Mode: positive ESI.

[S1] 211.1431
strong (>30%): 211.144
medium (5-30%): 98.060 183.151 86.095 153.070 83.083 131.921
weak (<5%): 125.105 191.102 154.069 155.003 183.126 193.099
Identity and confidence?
Ion C11H19N2O2+, likely [M+H]+ of C11H18N2O2; structure open. Elutes at 349 s.

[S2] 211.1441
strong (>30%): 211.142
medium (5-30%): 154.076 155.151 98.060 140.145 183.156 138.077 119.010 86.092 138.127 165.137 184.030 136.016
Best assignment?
The ion is C11H19N2O2+. Elutes at 349 s.

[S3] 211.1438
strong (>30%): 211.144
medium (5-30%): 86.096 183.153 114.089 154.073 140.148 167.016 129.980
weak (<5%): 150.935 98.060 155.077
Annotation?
The ion is C11H19N2O2+. This scan alone may not settle the call. Elutes at 350 s.

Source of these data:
Mass spectrometer: maXis
Run type: blank
Method: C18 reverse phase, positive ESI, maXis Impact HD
Dataset: HMP cultures full set
Repository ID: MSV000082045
